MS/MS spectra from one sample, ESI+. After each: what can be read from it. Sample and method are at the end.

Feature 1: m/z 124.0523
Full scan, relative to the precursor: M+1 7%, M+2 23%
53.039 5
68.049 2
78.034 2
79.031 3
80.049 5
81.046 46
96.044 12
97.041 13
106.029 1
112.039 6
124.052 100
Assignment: Losses from the precursor: HCN to 97.041, HNCO to 81.046. Small ions: 96.044 C5H6NO+, 80.049 C5H6N+, 53.039 C4H5+. RT = 892 s Collision energy 35.

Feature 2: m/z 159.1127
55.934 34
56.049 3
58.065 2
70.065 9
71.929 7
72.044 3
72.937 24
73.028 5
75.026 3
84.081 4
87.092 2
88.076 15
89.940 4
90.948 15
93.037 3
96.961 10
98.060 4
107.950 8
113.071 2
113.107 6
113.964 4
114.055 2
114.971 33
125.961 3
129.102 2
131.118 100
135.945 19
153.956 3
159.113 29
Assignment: Tentatively 4-(2-hydroxyethyl)piperazine-1-carbaldehyde, O=CN1CCN(CCO)CC1 or a related isomer (C7H14N2O2, [M+H]+). The spectrum may be mixed. RT = 892 s Collision energy 35.

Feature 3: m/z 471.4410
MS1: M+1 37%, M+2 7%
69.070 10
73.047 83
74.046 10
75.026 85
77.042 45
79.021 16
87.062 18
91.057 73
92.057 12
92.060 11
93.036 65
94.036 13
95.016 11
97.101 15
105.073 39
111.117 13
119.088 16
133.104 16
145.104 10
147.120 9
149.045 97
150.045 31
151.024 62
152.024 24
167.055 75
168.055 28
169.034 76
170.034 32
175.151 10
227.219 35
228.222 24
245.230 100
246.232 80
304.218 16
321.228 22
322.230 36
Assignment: Small ions: 168.055 C10H6N3+, 149.045 C5H9O5+, 111.117 C8H15+, 97.101 C7H13+, 69.070 C5H9+. RT = 892 s Collision energy 35.

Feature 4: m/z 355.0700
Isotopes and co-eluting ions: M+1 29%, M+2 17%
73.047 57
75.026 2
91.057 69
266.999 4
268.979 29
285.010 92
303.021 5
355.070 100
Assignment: Reads as siloxane background ion. (p = 0.95). RT = 892 s Collision energy 35.

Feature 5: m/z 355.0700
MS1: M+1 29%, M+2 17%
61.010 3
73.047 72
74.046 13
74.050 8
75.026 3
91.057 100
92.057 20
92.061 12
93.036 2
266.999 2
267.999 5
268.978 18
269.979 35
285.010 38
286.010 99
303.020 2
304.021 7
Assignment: Reads as siloxane background ion. This scan alone may not settle the call. (p = 0.93). RT = 893 s Collision energy 35.

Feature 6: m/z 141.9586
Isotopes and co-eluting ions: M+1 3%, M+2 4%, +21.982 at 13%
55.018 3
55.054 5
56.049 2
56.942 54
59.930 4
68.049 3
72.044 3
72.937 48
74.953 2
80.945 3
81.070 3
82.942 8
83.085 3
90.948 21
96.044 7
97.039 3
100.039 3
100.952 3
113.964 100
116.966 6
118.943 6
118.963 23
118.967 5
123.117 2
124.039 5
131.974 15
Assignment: Likely iron adduct ion: FeC3H4NO2+. (p = 0.97). RT = 893 s Collision energy 35.

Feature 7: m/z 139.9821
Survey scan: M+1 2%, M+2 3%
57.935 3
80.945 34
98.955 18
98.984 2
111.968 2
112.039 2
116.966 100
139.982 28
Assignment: Reads as inorganic or metal-containing ion. (p = 0.80). RT = 893 s Collision energy 35.

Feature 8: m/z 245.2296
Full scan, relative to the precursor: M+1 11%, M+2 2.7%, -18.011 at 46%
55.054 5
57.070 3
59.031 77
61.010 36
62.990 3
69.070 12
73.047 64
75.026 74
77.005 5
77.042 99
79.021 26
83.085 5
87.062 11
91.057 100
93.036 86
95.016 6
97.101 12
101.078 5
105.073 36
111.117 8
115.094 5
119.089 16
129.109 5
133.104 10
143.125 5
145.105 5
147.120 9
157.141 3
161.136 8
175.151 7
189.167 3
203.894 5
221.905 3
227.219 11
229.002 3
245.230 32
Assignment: Losses from the precursor: H2O to 227.219. RT = 893 s Collision energy 35.

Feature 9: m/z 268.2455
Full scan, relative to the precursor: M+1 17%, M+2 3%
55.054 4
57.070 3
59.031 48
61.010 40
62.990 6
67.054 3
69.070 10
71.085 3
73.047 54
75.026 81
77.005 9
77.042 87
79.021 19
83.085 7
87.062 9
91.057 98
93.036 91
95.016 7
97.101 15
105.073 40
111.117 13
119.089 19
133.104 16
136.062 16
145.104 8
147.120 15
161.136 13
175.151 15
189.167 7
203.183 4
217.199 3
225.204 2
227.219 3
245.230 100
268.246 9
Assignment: Not annotated. RT = 893 s Collision energy 35.

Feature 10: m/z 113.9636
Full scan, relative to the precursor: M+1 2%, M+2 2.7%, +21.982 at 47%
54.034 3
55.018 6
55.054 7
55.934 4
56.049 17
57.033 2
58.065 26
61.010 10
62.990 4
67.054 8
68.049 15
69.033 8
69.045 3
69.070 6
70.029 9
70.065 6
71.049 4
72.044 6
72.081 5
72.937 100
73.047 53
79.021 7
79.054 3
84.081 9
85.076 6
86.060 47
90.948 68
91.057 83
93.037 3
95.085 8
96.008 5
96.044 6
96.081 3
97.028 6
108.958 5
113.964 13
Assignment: No annotation. RT = 894 s Collision energy 35.

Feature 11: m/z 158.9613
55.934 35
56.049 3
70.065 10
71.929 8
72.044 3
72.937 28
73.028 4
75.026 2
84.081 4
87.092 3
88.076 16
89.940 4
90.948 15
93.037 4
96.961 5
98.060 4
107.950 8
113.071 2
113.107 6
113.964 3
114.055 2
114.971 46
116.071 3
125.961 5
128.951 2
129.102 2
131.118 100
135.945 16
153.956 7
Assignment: Likely iron adduct ion: FeC3H5NO3+. (p = 0.97) The spectrum may be mixed. RT = 894 s Collision energy 35.

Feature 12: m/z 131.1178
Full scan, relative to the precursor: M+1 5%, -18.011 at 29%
56.049 4 C3H6N+ loss of C3H9NO
57.033 1
58.065 2 C3H8N+ loss of C3H7NO
60.044 1 C2H6NO+ loss of C4H9N
62.990 1
67.054 1 C5H7+ loss of CH8N2O
70.065 11 C4H8N+ loss of C2H7NO
71.929 2
72.044 1 C3H6NO+ loss of C3H9N
72.937 1
74.060 1 C3H8NO+ loss of C3H7N
75.026 14
84.068 2
84.081 5 C5H10N+ loss of CH5NO
85.028 2
85.048 1
85.065 1 C5H9O+ loss of CH6N2
85.076 2 C4H9N2+ loss of C2H6O
86.060 2 C4H8NO+ loss of C2H7N
87.092 2 C4H11N2+ loss of C2H4O
88.076 17 C4H10NO+ loss of C2H5N
89.035 1
89.940 1
90.948 1
91.054 1
93.037 19
98.084 1
103.075 1
103.087 2 C4H11N2O+ loss of C2H4
107.951 2
113.071 1
113.107 3 C6H13N2+ loss of H2O
114.055 1
125.961 1
129.102 3
131.118 100 precursor
Assignment: Composition C6H15N2O+; not identified further. Class: Diazinanes. Possibly formed in the source. (p = 1.00). RT = 894 s Collision energy 35.

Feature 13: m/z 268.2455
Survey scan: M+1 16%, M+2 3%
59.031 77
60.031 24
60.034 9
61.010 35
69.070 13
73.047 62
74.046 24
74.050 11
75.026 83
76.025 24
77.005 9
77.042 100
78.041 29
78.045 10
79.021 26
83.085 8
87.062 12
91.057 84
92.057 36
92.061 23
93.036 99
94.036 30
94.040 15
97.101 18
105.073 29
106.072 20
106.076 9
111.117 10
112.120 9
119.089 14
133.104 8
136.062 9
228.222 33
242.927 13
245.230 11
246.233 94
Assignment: No annotation. RT = 894 s Collision energy 35.

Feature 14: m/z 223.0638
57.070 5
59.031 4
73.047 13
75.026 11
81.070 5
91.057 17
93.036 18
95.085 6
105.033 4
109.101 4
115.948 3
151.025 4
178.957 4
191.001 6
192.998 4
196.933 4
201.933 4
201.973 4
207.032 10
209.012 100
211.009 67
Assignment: Small ions: 95.085 C7H11+, 57.070 C4H9+. RT = 894 s Collision energy 35.

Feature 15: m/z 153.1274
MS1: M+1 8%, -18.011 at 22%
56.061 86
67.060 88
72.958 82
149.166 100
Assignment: Ion formula probably C10H17O+. Some main peaks are unassigned, so the spectrum may be mixed. RT = 895 s Collision energy 35.

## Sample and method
Sample origin: Homo sapiens
MS platform: Thermo Orbitrap Fusion Lumos Tribrid
Clinical group: leukemia
Material: pre-infusion CD19 CAR-T cells
Method: reversed-phase positive mode
Sample: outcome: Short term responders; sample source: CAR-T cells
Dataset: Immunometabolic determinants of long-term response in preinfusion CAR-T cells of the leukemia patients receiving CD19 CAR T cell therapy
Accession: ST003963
